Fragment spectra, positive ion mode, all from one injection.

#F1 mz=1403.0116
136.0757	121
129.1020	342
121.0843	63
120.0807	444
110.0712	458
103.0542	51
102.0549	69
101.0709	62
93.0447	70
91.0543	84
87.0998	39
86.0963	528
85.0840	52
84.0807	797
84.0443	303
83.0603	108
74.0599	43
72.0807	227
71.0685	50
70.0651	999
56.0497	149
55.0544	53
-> Fragments with one fitting formula: 136.0757 C8H10NO+, 129.1020 C6H13N2O+, 120.0807 C8H10N+, 110.0712 C5H8N3+, 103.0542 C8H7+, 102.0549 C4H8NO2+, 101.0709 C4H9N2O+, 93.0447 C5H5N2+, 91.0543 C7H7+, 86.0963 C5H12N+, 84.0807 C5H10N+, 84.0443 C4H6NO+, 83.0603 C4H7N2+, 72.0807 C4H10N+, 70.0651 C4H8N+, 56.0497 C3H6N+, 55.0544 C4H7+. Commonly read as 120.0807 (phenylalanine immonium), 110.0712 (histidine immonium), 86.0963 (leucine or isoleucine immonium), though other structures fit. tR 349 s.

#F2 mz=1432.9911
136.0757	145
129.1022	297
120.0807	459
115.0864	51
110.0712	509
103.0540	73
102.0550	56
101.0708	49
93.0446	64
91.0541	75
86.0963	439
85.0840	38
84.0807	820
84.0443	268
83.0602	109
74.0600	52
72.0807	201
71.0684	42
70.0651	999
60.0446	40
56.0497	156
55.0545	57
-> Fragments with one fitting formula: 136.0757 C8H10NO+, 129.1022 C6H13N2O+, 120.0807 C8H10N+, 115.0864 C5H11N2O+, 110.0712 C5H8N3+, 103.0540 C8H7+, 102.0550 C4H8NO2+, 93.0446 C5H5N2+, 91.0541 C7H7+, 86.0963 C5H12N+, 84.0807 C5H10N+, 84.0443 C4H6NO+, 83.0602 C4H7N2+, 74.0600 C3H8NO+, 72.0807 C4H10N+, 70.0651 C4H8N+, 56.0497 C3H6N+, 55.0545 C4H7+. Commonly read as 120.0807 (phenylalanine immonium), 110.0712 (histidine immonium), 86.0963 (leucine or isoleucine immonium), though other structures fit. tR 349 s.

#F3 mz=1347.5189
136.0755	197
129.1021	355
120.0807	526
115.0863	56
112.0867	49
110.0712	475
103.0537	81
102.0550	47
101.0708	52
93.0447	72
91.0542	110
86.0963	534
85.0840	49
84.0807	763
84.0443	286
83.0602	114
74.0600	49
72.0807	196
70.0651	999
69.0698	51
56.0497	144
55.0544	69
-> Fragments with one fitting formula: 136.0755 C8H10NO+, 129.1021 C6H13N2O+, 120.0807 C8H10N+, 115.0863 C5H11N2O+, 110.0712 C5H8N3+, 103.0537 C8H7+, 101.0708 C4H9N2O+, 93.0447 C5H5N2+, 91.0542 C7H7+, 86.0963 C5H12N+, 84.0807 C5H10N+, 84.0443 C4H6NO+, 83.0602 C4H7N2+, 72.0807 C4H10N+, 70.0651 C4H8N+, 69.0698 C5H9+, 56.0497 C3H6N+, 55.0544 C4H7+. Commonly read as 136.0755 (tyrosine immonium), 120.0807 (phenylalanine immonium), 110.0712 (histidine immonium), though other structures fit. tR 350 s.

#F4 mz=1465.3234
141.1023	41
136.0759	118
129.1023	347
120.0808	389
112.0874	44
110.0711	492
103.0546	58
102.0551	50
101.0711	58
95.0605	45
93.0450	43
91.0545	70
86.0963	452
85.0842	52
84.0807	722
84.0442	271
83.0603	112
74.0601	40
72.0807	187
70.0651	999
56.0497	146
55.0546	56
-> Fragments with one fitting formula: 136.0759 C8H10NO+, 129.1023 C6H13N2O+, 120.0808 C8H10N+, 110.0711 C5H8N3+, 103.0546 C8H7+, 102.0551 C4H8NO2+, 101.0711 C4H9N2O+, 91.0545 C7H7+, 86.0963 C5H12N+, 84.0807 C5H10N+, 84.0442 C4H6NO+, 83.0603 C4H7N2+, 72.0807 C4H10N+, 70.0651 C4H8N+, 56.0497 C3H6N+, 55.0546 C4H7+. Commonly read as 120.0808 (phenylalanine immonium), 110.0711 (histidine immonium), 86.0963 (leucine or isoleucine immonium), though other structures fit. tR 351 s.

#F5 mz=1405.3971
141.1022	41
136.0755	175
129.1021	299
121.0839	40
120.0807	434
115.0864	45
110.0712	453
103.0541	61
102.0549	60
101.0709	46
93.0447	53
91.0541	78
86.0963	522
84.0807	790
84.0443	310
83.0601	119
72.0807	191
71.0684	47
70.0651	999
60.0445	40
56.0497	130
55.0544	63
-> Fragments with one fitting formula: 136.0755 C8H10NO+, 129.1021 C6H13N2O+, 120.0807 C8H10N+, 110.0712 C5H8N3+, 103.0541 C8H7+, 102.0549 C4H8NO2+, 93.0447 C5H5N2+, 91.0541 C7H7+, 86.0963 C5H12N+, 84.0807 C5H10N+, 84.0443 C4H6NO+, 83.0601 C4H7N2+, 72.0807 C4H10N+, 70.0651 C4H8N+, 56.0497 C3H6N+, 55.0544 C4H7+. Commonly read as 136.0755 (tyrosine immonium), 120.0807 (phenylalanine immonium), 110.0712 (histidine immonium), though other structures fit. tR 352 s.

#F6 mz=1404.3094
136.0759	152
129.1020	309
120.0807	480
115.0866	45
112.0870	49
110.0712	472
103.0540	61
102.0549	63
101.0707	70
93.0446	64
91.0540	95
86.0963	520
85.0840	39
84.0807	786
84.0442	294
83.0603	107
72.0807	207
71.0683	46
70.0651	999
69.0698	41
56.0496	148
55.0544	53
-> Fragments with one fitting formula: 136.0759 C8H10NO+, 129.1020 C6H13N2O+, 120.0807 C8H10N+, 110.0712 C5H8N3+, 103.0540 C8H7+, 102.0549 C4H8NO2+, 101.0707 C4H9N2O+, 93.0446 C5H5N2+, 91.0540 C7H7+, 86.0963 C5H12N+, 84.0807 C5H10N+, 84.0442 C4H6NO+, 83.0603 C4H7N2+, 72.0807 C4H10N+, 70.0651 C4H8N+, 56.0496 C3H6N+, 55.0544 C4H7+. Commonly read as 136.0759 (tyrosine immonium), 120.0807 (phenylalanine immonium), 110.0712 (histidine immonium), though other structures fit. tR 352 s.

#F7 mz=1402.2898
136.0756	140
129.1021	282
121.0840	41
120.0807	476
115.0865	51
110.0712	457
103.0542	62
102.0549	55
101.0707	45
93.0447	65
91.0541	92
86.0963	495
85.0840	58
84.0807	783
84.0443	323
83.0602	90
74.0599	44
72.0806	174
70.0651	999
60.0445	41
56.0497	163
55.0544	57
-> Fragments with one fitting formula: 136.0756 C8H10NO+, 129.1021 C6H13N2O+, 120.0807 C8H10N+, 115.0865 C5H11N2O+, 110.0712 C5H8N3+, 103.0542 C8H7+, 102.0549 C4H8NO2+, 93.0447 C5H5N2+, 91.0541 C7H7+, 86.0963 C5H12N+, 84.0807 C5H10N+, 84.0443 C4H6NO+, 83.0602 C4H7N2+, 72.0806 C4H10N+, 70.0651 C4H8N+, 56.0497 C3H6N+, 55.0544 C4H7+. Commonly read as 120.0807 (phenylalanine immonium), 110.0712 (histidine immonium), 86.0963 (leucine or isoleucine immonium), though other structures fit. tR 353 s.

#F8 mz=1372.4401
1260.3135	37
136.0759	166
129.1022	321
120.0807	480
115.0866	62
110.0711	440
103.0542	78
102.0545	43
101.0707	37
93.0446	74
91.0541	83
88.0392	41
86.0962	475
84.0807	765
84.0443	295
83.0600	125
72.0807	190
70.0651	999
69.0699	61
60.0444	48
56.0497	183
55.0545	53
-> Fragments with one fitting formula: 136.0759 C8H10NO+, 129.1022 C6H13N2O+, 120.0807 C8H10N+, 115.0866 C5H11N2O+, 110.0711 C5H8N3+, 103.0542 C8H7+, 93.0446 C5H5N2+, 91.0541 C7H7+, 86.0962 C5H12N+, 84.0807 C5H10N+, 84.0443 C4H6NO+, 83.0600 C4H7N2+, 72.0807 C4H10N+, 70.0651 C4H8N+, 69.0699 C5H9+, 56.0497 C3H6N+, 55.0545 C4H7+. Commonly read as 136.0759 (tyrosine immonium), 120.0807 (phenylalanine immonium), 110.0711 (histidine immonium), though other structures fit. tR 353 s.

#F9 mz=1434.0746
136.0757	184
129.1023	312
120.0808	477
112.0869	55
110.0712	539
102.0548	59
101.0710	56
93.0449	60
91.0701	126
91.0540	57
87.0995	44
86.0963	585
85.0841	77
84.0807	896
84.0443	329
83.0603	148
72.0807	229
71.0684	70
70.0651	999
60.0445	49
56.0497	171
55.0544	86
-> Fragments with one fitting formula: 136.0757 C8H10NO+, 129.1023 C6H13N2O+, 120.0808 C8H10N+, 112.0869 C5H10N3+, 110.0712 C5H8N3+, 102.0548 C4H8NO2+, 101.0710 C4H9N2O+, 93.0449 C5H5N2+, 91.0540 C7H7+, 86.0963 C5H12N+, 84.0807 C5H10N+, 84.0443 C4H6NO+, 83.0603 C4H7N2+, 72.0807 C4H10N+, 70.0651 C4H8N+, 56.0497 C3H6N+, 55.0544 C4H7+. Commonly read as 136.0757 (tyrosine immonium), 120.0808 (phenylalanine immonium), 110.0712 (histidine immonium), though other structures fit. tR 354 s.

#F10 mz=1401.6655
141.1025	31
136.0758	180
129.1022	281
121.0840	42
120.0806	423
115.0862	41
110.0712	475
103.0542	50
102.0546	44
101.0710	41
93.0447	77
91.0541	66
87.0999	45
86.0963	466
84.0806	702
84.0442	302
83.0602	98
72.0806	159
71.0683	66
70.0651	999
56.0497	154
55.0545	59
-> Fragments with one fitting formula: 136.0758 C8H10NO+, 129.1022 C6H13N2O+, 120.0806 C8H10N+, 110.0712 C5H8N3+, 93.0447 C5H5N2+, 91.0541 C7H7+, 86.0963 C5H12N+, 84.0806 C5H10N+, 84.0442 C4H6NO+, 83.0602 C4H7N2+, 72.0806 C4H10N+, 70.0651 C4H8N+, 56.0497 C3H6N+, 55.0545 C4H7+. Commonly read as 136.0758 (tyrosine immonium), 120.0806 (phenylalanine immonium), 110.0712 (histidine immonium), though other structures fit. tR 354 s.

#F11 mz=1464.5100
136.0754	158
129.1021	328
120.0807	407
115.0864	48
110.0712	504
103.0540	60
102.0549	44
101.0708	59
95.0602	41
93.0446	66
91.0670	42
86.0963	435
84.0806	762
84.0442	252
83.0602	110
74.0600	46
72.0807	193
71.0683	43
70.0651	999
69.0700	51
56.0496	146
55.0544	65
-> Fragments with one fitting formula: 136.0754 C8H10NO+, 129.1021 C6H13N2O+, 120.0807 C8H10N+, 110.0712 C5H8N3+, 103.0540 C8H7+, 101.0708 C4H9N2O+, 93.0446 C5H5N2+, 86.0963 C5H12N+, 84.0806 C5H10N+, 84.0442 C4H6NO+, 83.0602 C4H7N2+, 72.0807 C4H10N+, 70.0651 C4H8N+, 69.0700 C5H9+, 56.0496 C3H6N+, 55.0544 C4H7+. Commonly read as 136.0754 (tyrosine immonium), 120.0807 (phenylalanine immonium), 110.0712 (histidine immonium), though other structures fit. tR 354 s.

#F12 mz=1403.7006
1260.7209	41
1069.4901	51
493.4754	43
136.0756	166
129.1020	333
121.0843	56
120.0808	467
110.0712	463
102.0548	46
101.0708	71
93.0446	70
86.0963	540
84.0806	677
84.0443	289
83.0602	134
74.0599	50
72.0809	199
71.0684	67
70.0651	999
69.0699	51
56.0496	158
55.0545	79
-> Fragments with one fitting formula: 136.0756 C8H10NO+, 129.1020 C6H13N2O+, 120.0808 C8H10N+, 110.0712 C5H8N3+, 101.0708 C4H9N2O+, 93.0446 C5H5N2+, 86.0963 C5H12N+, 84.0806 C5H10N+, 84.0443 C4H6NO+, 83.0602 C4H7N2+, 72.0809 C4H10N+, 70.0651 C4H8N+, 69.0699 C5H9+, 56.0496 C3H6N+, 55.0545 C4H7+. Commonly read as 136.0756 (tyrosine immonium), 120.0808 (phenylalanine immonium), 110.0712 (histidine immonium), though other structures fit. tR 354 s.

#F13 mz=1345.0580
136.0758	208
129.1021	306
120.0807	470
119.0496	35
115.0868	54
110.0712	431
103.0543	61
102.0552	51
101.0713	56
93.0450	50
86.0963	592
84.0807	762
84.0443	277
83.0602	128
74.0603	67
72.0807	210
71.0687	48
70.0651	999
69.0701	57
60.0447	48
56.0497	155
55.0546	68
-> Fragments with one fitting formula: 136.0758 C8H10NO+, 129.1021 C6H13N2O+, 120.0807 C8H10N+, 115.0868 C5H11N2O+, 110.0712 C5H8N3+, 103.0543 C8H7+, 102.0552 C4H8NO2+, 101.0713 C4H9N2O+, 93.0450 C5H5N2+, 86.0963 C5H12N+, 84.0807 C5H10N+, 84.0443 C4H6NO+, 83.0602 C4H7N2+, 74.0603 C3H8NO+, 72.0807 C4H10N+, 70.0651 C4H8N+, 69.0701 C5H9+, 56.0497 C3H6N+, 55.0546 C4H7+. Commonly read as 136.0758 (tyrosine immonium), 120.0807 (phenylalanine immonium), 110.0712 (histidine immonium), though other structures fit. tR 356 s.

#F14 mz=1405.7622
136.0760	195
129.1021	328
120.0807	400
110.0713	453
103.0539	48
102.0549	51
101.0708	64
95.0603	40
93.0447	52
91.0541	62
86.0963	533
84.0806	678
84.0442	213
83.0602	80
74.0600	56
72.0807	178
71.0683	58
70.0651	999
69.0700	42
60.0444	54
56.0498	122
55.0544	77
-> Fragments with one fitting formula: 136.0760 C8H10NO+, 129.1021 C6H13N2O+, 120.0807 C8H10N+, 110.0713 C5H8N3+, 102.0549 C4H8NO2+, 101.0708 C4H9N2O+, 93.0447 C5H5N2+, 91.0541 C7H7+, 86.0963 C5H12N+, 84.0806 C5H10N+, 84.0442 C4H6NO+, 83.0602 C4H7N2+, 74.0600 C3H8NO+, 72.0807 C4H10N+, 70.0651 C4H8N+, 60.0444 C2H6NO+, 56.0498 C3H6N+, 55.0544 C4H7+. Commonly read as 136.0760 (tyrosine immonium), 120.0807 (phenylalanine immonium), 110.0713 (histidine immonium), though other structures fit. tR 357 s.

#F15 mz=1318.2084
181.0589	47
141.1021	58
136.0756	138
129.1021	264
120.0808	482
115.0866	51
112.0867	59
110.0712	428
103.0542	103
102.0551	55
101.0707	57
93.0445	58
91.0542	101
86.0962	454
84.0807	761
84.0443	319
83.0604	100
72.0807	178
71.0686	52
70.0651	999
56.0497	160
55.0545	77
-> Fragments with one fitting formula: 141.1021 C7H13N2O+, 136.0756 C8H10NO+, 129.1021 C6H13N2O+, 120.0808 C8H10N+, 115.0866 C5H11N2O+, 112.0867 C5H10N3+, 110.0712 C5H8N3+, 103.0542 C8H7+, 102.0551 C4H8NO2+, 101.0707 C4H9N2O+, 93.0445 C5H5N2+, 91.0542 C7H7+, 86.0962 C5H12N+, 84.0807 C5H10N+, 84.0443 C4H6NO+, 83.0604 C4H7N2+, 72.0807 C4H10N+, 70.0651 C4H8N+, 56.0497 C3H6N+, 55.0545 C4H7+. Commonly read as 120.0808 (phenylalanine immonium), 110.0712 (histidine immonium), 86.0962 (leucine or isoleucine immonium), though other structures fit. tR 358 s.

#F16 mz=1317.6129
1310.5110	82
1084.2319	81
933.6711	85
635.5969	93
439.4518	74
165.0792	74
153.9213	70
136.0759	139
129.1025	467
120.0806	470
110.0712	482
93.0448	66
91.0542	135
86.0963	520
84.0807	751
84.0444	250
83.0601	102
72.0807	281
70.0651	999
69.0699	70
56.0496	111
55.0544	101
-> Fragments with one fitting formula: 136.0759 C8H10NO+, 129.1025 C6H13N2O+, 120.0806 C8H10N+, 110.0712 C5H8N3+, 93.0448 C5H5N2+, 91.0542 C7H7+, 86.0963 C5H12N+, 84.0807 C5H10N+, 84.0444 C4H6NO+, 83.0601 C4H7N2+, 72.0807 C4H10N+, 70.0651 C4H8N+, 69.0699 C5H9+, 56.0496 C3H6N+, 55.0544 C4H7+. Commonly read as 120.0806 (phenylalanine immonium), 110.0712 (histidine immonium), 86.0963 (leucine or isoleucine immonium), though other structures fit. tR 358 s.

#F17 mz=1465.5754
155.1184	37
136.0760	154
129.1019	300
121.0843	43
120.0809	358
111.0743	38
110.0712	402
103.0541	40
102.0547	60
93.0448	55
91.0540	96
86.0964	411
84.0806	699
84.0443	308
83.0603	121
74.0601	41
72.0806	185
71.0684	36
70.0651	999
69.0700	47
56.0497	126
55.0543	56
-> Fragments with one fitting formula: 136.0760 C8H10NO+, 129.1019 C6H13N2O+, 120.0809 C8H10N+, 110.0712 C5H8N3+, 102.0547 C4H8NO2+, 93.0448 C5H5N2+, 91.0540 C7H7+, 86.0964 C5H12N+, 84.0806 C5H10N+, 84.0443 C4H6NO+, 83.0603 C4H7N2+, 72.0806 C4H10N+, 70.0651 C4H8N+, 56.0497 C3H6N+, 55.0543 C4H7+. Commonly read as 136.0760 (tyrosine immonium), 120.0809 (phenylalanine immonium), 110.0712 (histidine immonium), though other structures fit. tR 358 s.

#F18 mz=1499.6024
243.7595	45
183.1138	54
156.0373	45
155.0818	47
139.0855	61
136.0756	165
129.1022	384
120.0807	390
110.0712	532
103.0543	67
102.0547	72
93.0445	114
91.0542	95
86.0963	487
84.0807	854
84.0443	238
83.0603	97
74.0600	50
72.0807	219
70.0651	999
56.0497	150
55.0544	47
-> Fragments with one fitting formula: 136.0756 C8H10NO+, 129.1022 C6H13N2O+, 120.0807 C8H10N+, 110.0712 C5H8N3+, 103.0543 C8H7+, 102.0547 C4H8NO2+, 93.0445 C5H5N2+, 91.0542 C7H7+, 86.0963 C5H12N+, 84.0807 C5H10N+, 84.0443 C4H6NO+, 83.0603 C4H7N2+, 72.0807 C4H10N+, 70.0651 C4H8N+, 56.0497 C3H6N+. Commonly read as 136.0756 (tyrosine immonium), 120.0807 (phenylalanine immonium), 110.0712 (histidine immonium), though other structures fit. tR 358 s.

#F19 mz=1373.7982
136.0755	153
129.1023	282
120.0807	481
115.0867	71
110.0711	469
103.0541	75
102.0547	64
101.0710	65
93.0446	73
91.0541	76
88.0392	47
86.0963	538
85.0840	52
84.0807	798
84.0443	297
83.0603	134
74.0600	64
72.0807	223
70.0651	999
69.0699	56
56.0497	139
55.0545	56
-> Fragments with one fitting formula: 136.0755 C8H10NO+, 129.1023 C6H13N2O+, 120.0807 C8H10N+, 115.0867 C5H11N2O+, 110.0711 C5H8N3+, 103.0541 C8H7+, 102.0547 C4H8NO2+, 101.0710 C4H9N2O+, 93.0446 C5H5N2+, 91.0541 C7H7+, 86.0963 C5H12N+, 84.0807 C5H10N+, 84.0443 C4H6NO+, 83.0603 C4H7N2+, 74.0600 C3H8NO+, 72.0807 C4H10N+, 70.0651 C4H8N+, 69.0699 C5H9+, 56.0497 C3H6N+, 55.0545 C4H7+. Commonly read as 136.0755 (tyrosine immonium), 120.0807 (phenylalanine immonium), 110.0711 (histidine immonium), though other structures fit. tR 359 s.

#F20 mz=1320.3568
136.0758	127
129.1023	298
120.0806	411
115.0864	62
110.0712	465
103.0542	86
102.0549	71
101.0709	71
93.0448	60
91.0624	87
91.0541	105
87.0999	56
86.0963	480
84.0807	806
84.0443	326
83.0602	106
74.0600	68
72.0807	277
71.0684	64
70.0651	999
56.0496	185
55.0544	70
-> Fragments with one fitting formula: 136.0758 C8H10NO+, 129.1023 C6H13N2O+, 120.0806 C8H10N+, 115.0864 C5H11N2O+, 110.0712 C5H8N3+, 103.0542 C8H7+, 102.0549 C4H8NO2+, 101.0709 C4H9N2O+, 93.0448 C5H5N2+, 91.0541 C7H7+, 86.0963 C5H12N+, 84.0807 C5H10N+, 84.0443 C4H6NO+, 83.0602 C4H7N2+, 74.0600 C3H8NO+, 72.0807 C4H10N+, 70.0651 C4H8N+, 56.0496 C3H6N+, 55.0544 C4H7+. Commonly read as 120.0806 (phenylalanine immonium), 110.0712 (histidine immonium), 86.0963 (leucine or isoleucine immonium), though other structures fit. tR 361 s.

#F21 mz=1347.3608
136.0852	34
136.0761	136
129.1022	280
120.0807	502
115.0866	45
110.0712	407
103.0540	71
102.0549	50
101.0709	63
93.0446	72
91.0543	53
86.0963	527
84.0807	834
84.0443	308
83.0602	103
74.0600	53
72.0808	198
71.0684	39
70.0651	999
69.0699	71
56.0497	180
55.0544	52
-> Fragments with one fitting formula: 136.0761 C8H10NO+, 129.1022 C6H13N2O+, 120.0807 C8H10N+, 110.0712 C5H8N3+, 103.0540 C8H7+, 102.0549 C4H8NO2+, 101.0709 C4H9N2O+, 93.0446 C5H5N2+, 91.0543 C7H7+, 86.0963 C5H12N+, 84.0807 C5H10N+, 84.0443 C4H6NO+, 83.0602 C4H7N2+, 74.0600 C3H8NO+, 72.0808 C4H10N+, 70.0651 C4H8N+, 69.0699 C5H9+, 56.0497 C3H6N+, 55.0544 C4H7+. Commonly read as 120.0807 (phenylalanine immonium), 110.0712 (histidine immonium), 86.0963 (leucine or isoleucine immonium), though other structures fit. tR 361 s.

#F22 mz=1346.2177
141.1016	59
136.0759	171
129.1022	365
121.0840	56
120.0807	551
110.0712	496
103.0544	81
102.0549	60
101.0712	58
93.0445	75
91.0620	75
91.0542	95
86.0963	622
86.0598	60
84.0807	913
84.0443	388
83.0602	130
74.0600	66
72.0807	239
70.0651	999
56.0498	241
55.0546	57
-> Fragments with one fitting formula: 136.0759 C8H10NO+, 129.1022 C6H13N2O+, 120.0807 C8H10N+, 110.0712 C5H8N3+, 103.0544 C8H7+, 102.0549 C4H8NO2+, 101.0712 C4H9N2O+, 93.0445 C5H5N2+, 91.0542 C7H7+, 86.0963 C5H12N+, 86.0598 C4H8NO+, 84.0807 C5H10N+, 84.0443 C4H6NO+, 83.0602 C4H7N2+, 74.0600 C3H8NO+, 72.0807 C4H10N+, 70.0651 C4H8N+, 56.0498 C3H6N+, 55.0546 C4H7+. Commonly read as 136.0759 (tyrosine immonium), 120.0807 (phenylalanine immonium), 110.0712 (histidine immonium), though other structures fit. tR 362 s.

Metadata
Organism: Mus musculus
MS platform: Q Exactive
Preparation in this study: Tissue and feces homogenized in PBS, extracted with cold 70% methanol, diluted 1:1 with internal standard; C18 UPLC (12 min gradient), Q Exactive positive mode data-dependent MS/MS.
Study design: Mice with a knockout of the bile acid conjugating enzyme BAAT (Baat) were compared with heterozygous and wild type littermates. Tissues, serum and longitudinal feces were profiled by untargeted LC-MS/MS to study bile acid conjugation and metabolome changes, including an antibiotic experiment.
Material: blood serum
Extract: 70% methanol
Dataset: BAAT knockout mouse metabolome
Tags: Mouse, bile acid, BAAT
